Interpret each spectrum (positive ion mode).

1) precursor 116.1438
low (≤ 10 %) at m/z 70.0653 72.0809 [C4H10N+ loss of C3H8] 98.0967.
high (30–70 %) at m/z 74.0965 [C4H12N+ loss of C3H6].
top (> 70 %) at m/z 116.1436 [precursor].
Identity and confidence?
Ion C7H18N+, likely [M+H]+ of C7H17N; structure open. Class: Organonitrogen compounds. Observed at 3.4 min.
Candidates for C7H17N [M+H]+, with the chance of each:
- Butylisopropylamine, CCCCNC(C)C: 0.17
- methanidyl(dipropyl)azanium, [CH2-][NH+](CCC)CCC: 0.03
- other: 0.80

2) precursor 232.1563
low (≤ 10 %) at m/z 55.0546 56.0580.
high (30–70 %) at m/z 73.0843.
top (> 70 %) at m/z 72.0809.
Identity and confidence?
Small ions: 72.0809 C4H10N+, 55.0546 C4H7+. Observed at 3.4 min.

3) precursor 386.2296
low (≤ 10 %) at m/z 75.8986 83.0603 [C4H7N2+] 156.0770 [C6H10N3O2+].
mid (10–30 %) at m/z 95.0606 [C5H7N2+] 340.2244 [C17H30N3O4+ loss of CH2O2].
top (> 70 %) at m/z 110.0715 [C5H8N3+] 386.2286 [precursor].
What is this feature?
Best ion formula, uncertain: C18H32N3O6+. Class: Carboxylic acids and derivatives. Observed at 3.4 min.

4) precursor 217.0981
low (≤ 10 %) at m/z 86.0964.
mid (10–30 %) at m/z 79.0544 [C6H7+] 107.0494 [C7H7O+] 131.0493 [C9H7O+ loss of C3H6N2O].
high (30–70 %) at m/z 69.0449 [C3H5N2+] 103.0544 [C8H7+].
top (> 70 %) at m/z 217.0975 [precursor].
What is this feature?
Ion C12H13N2O2+, likely [M+H]+ of C12H12N2O2; structure open. This scan alone may not settle the call. Observed at 3.5 min.
Candidates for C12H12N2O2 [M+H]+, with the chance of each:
- 2-imidazol-1-yl-3-phenylpropanoic acid, O=C(O)C(Cc1ccccc1)n1ccnc1: 0.27
- other: 0.73

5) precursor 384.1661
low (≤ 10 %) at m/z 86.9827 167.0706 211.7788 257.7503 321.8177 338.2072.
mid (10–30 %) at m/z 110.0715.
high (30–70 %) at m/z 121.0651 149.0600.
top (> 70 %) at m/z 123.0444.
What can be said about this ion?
Ranked ion formulas (unconfirmed): C18H26NO8+ 0.51. If right, neutral C18H22O8, [M+NH4]+. Assuming C18H26NO8+: fragment formulas: 167.0706 C9H11O3+, 149.0600 C9H9O2+, 123.0444 C7H7O2+, 121.0651 C8H9O+. Observed at 3.5 min.

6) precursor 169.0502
low (≤ 10 %) at m/z 79.0542 [C6H7+ loss of C2H2O4] 95.0856.
mid (10–30 %) at m/z 111.0079 [C5H3O3+ loss of C3H6O] 111.0443 [C6H7O2+ loss of C2H2O2] 126.0315.
high (30–70 %) at m/z 81.0700 [C6H9+ loss of C2O4] 123.0808.
top (> 70 %) at m/z 109.0650 141.0550 [C7H9O3+ loss of CO] 169.0499 [precursor].
What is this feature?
[M+H]+ of C8H8O4; best candidate, uncertain: 2,6-Dimethoxyquinone, COC1=CC(=O)C=C(OC)C1=O. Class: Organooxygen compounds. Observed at 3.5 min.
Candidates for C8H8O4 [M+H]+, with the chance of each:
- 2,6-Dimethoxyquinone, COC1=CC(=O)C=C(OC)C1=O: 0.68
- 2,5-Dimethoxy-1,4-benzoquinone, COC1=CC(=O)C(OC)=CC1=O: 0.08
- 4,5-dimethoxycyclohexa-3,5-diene-1,2-dione, COC1=CC(=O)C(=O)C=C1OC: 0.07
- 3,5-dimethoxycyclohexa-3,5-diene-1,2-dione, COC1=CC(=O)C(=O)C(OC)=C1: 0.03
- other: 0.14

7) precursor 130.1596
low (≤ 10 %) at m/z 57.0702 [C4H9+ loss of C4H11N] 71.9295 72.9372 77.9990 84.0446 84.0809 89.9400 102.0914 107.9508 125.9614.
mid (10–30 %) at m/z 74.0238 74.0966 [C4H12N+ loss of C4H8] 87.0043.
high (30–70 %) at m/z 88.1123 [C5H14N+ loss of C3H6].
top (> 70 %) at m/z 130.1594 [precursor].
Which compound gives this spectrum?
Ion formula C8H20N+; adduct and structure open. Class: Organonitrogen compounds. This scan alone may not settle the call. Observed at 3.5 min.

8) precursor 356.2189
low (≤ 10 %) at m/z 80.0221 93.0449 [C5H5N2+] 95.0607 [C5H7N2+] 243.2862 297.8847 341.9735.
mid (10–30 %) at m/z 156.0771 [C6H10N3O2+] 310.2137 [C16H28N3O3+ loss of CH2O2].
top (> 70 %) at m/z 110.0716 [C5H8N3+] 356.2185 [precursor].
What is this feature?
Ion C17H30N3O5+, likely [M+H]+ of C17H29N3O5; structure open. Class: Carboxylic acids and derivatives. Observed at 3.5 min.

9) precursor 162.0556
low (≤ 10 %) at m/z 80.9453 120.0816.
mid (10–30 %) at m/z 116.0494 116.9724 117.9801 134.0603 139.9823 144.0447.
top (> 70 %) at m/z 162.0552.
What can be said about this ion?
Ion C9H8NO2+, likely [M+H]+ of C9H7NO2; structure open. Observed at 3.5 min.

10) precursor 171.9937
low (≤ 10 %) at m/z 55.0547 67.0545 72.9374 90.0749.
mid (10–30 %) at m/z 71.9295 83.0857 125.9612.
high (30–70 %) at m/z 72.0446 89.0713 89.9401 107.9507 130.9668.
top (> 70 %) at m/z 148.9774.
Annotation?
Reads as inorganic or metal-containing ion. Observed at 3.6 min.

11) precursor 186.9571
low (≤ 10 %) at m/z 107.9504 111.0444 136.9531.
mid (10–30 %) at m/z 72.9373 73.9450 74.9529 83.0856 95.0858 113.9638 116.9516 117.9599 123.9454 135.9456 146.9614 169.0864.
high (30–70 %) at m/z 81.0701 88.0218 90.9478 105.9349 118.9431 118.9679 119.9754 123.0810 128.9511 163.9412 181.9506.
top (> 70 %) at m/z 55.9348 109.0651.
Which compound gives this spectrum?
Reads as inorganic or metal-containing ion. Observed at 3.6 min.

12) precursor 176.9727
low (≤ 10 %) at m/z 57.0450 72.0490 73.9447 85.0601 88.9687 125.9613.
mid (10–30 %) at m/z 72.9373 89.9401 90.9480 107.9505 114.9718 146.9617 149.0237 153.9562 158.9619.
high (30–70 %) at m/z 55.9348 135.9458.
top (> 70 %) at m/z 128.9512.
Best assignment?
Reads as inorganic or metal-containing ion. Observed at 3.6 min.

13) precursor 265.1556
mid (10–30 %) at m/z 265.1551 [precursor].
high (30–70 %) at m/z 72.0809 [C4H10N+].
top (> 70 %) at m/z 120.0811 [C8H10N+].
What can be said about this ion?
Likely Phenylalanylvaline, CC(C)C(NC(=O)C(N)Cc1ccccc1)C(=O)O or a close isomer (C14H20N2O3, [M+H]+). Class: Carboxylic acids and derivatives. Observed at 3.6 min.
Candidates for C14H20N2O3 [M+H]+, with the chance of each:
- Phenylalanylvaline, CC(C)C(NC(=O)C(N)Cc1ccccc1)C(=O)O: 0.78
- other: 0.22

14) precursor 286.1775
low (≤ 10 %) at m/z 171.1127 [C8H15N2O2+] 245.1868.
mid (10–30 %) at m/z 143.1183 [C7H15N2O+].
high (30–70 %) at m/z 70.0653 [C4H8N+] 86.0966 [C5H12N+].
top (> 70 %) at m/z 116.0709 [C5H10NO2+].
Identity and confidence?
Ion C13H24N3O4+, likely [M+H]+ of C13H23N3O4; structure open. Class: Carboxylic acids and derivatives. This scan alone may not settle the call. Observed at 3.6 min.
Candidates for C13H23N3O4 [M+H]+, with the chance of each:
- Gly-Ile-Pro, CCC(C)C(NC(=O)CN)C(=O)N1CCCC1C(=O)O: 0.37
- Gly-Leu-Pro, CC(C)CC(NC(=O)CN)C(=O)N1CCCC1C(=O)O: 0.03
- other: 0.60

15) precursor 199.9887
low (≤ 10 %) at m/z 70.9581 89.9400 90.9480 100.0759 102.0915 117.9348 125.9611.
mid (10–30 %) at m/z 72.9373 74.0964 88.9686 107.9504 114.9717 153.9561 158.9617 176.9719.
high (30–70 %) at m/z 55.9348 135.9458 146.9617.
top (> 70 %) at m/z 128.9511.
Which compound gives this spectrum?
Reads as inorganic or metal-containing ion. Observed at 3.6 min.

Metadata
Organism or sample type: Mus musculus
Instrument: Q Exactive
Dataset: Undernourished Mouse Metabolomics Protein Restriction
